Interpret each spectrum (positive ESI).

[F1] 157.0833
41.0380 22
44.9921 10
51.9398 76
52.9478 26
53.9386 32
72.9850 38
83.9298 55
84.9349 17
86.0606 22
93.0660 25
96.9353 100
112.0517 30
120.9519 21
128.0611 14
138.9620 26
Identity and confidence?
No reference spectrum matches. Formula: undetermined. Losses from the precursor: CH2O2 + H2O to 93.0660.

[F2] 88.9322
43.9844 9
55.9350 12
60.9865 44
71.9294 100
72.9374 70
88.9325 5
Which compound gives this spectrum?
Reads as inorganic or metal-containing ion.

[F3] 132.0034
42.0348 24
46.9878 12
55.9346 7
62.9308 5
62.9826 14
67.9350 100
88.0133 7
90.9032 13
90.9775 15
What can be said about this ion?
Reads as inorganic or metal-containing ion.

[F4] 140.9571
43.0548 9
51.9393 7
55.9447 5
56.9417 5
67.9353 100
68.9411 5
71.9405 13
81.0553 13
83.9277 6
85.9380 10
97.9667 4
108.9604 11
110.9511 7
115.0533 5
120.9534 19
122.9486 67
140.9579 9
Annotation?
Reads as inorganic or metal-containing ion.

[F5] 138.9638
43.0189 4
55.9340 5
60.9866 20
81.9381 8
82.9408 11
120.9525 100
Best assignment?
Reads as inorganic or metal-containing ion.

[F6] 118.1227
42.0331 4 C2H4N+ (C4H12O lost)
44.0503 46 C2H6N+ (C4H10O lost)
45.0342 22 C2H5O+ (C4H11N lost)
58.0653 83 C3H8N+ (C3H8O lost)
59.0732 100
59.9295 6
67.9361 11
71.9296 19
72.0811 62 C4H10N+ (C2H6O lost)
72.9371 40
73.9370 6
74.0959 17 C4H12N+ (C2H4O lost)
85.9403 6
89.9388 6
100.1122 35 C6H14N+ (H2O lost)
102.0531 5
Which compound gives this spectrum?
Likely N,N-Diethylethanolamine, CCN(CC)CCO (C6H15NO, [M+H]+). Likely class: Organonitrogen compounds.
Candidates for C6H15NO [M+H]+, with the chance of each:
  N,N-Diethylethanolamine, CCN(CC)CCO: 0.83
  something else: 0.17

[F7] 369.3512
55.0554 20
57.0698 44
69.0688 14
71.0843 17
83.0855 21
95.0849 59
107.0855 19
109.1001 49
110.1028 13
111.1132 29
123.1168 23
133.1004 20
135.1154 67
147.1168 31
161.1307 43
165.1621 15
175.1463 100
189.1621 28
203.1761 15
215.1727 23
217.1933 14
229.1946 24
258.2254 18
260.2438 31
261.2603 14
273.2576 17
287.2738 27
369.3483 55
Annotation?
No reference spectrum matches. Formula: undetermined. Fragments with one fitting formula: 147.1168 C11H15+, 133.1004 C10H13+, 123.1168 C9H15+, 107.0855 C8H11+, 95.0849 C7H11+, 83.0855 C6H11+, 57.0698 C4H9+.

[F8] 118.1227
44.0502 46 C2H6N+ (C4H10O lost)
45.0341 18 C2H5O+ (C4H11N lost)
46.0656 8 C2H8N+ (C4H8O lost)
55.9350 6
58.0655 96 C3H8N+ (C3H8O lost)
59.0733 100
67.9345 9
70.0646 5 C4H8N+ (C2H8O lost)
71.9287 14
72.0810 54 C4H10N+ (C2H6O lost)
72.9371 50
73.9385 7
74.0962 17 C4H12N+ (C2H4O lost)
85.9381 5
100.1123 30 C6H14N+ (H2O lost)
118.1221 21 C6H16NO+ (precursor)
Which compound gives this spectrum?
Likely N,N-Diethylethanolamine, CCN(CC)CCO (C6H15NO, [M+H]+). Likely class: Organonitrogen compounds.
Candidates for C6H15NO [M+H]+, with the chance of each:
  N,N-Diethylethanolamine, CCN(CC)CCO: 0.83
  something else: 0.17

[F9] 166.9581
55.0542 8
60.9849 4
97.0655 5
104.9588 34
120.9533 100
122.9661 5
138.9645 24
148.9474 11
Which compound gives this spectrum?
Reads as inorganic or metal-containing ion.

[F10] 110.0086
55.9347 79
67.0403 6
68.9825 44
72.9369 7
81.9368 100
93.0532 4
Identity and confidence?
Reads as inorganic or metal-containing ion.

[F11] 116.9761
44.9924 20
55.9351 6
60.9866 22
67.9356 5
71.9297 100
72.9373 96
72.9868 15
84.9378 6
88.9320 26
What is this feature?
Reads as inorganic or metal-containing ion.

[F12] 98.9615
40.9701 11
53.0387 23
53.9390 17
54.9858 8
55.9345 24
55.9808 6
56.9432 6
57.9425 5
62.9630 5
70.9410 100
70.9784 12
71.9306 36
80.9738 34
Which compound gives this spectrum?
Reads as inorganic or metal-containing ion.

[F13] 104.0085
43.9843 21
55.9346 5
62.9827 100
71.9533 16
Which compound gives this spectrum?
Reads as inorganic or metal-containing ion.

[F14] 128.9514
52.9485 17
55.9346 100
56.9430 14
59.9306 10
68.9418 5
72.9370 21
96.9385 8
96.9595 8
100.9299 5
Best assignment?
Reads as inorganic or metal-containing ion.

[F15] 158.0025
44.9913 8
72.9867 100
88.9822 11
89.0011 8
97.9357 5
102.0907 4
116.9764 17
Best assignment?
Reads as inorganic or metal-containing ion.

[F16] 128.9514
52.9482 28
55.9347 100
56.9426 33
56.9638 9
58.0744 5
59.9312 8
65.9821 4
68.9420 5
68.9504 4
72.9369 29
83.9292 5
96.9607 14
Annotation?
Reads as inorganic or metal-containing ion.

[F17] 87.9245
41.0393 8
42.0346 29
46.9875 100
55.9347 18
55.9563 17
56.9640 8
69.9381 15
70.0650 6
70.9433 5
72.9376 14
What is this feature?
Reads as inorganic or metal-containing ion.

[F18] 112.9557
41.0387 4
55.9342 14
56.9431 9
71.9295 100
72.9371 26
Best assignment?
Reads as inorganic or metal-containing ion.

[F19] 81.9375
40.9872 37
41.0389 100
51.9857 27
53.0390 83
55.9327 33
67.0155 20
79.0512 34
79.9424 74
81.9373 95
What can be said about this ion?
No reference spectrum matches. Formula: undetermined.

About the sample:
Organism: Homo sapiens
MS platform: 6545 Q-TOF LC/MS
Study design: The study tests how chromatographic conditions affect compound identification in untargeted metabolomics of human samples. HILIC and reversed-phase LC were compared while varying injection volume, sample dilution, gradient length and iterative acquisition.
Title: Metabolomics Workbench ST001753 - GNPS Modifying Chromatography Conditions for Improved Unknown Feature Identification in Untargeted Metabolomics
Keywords: GNPS
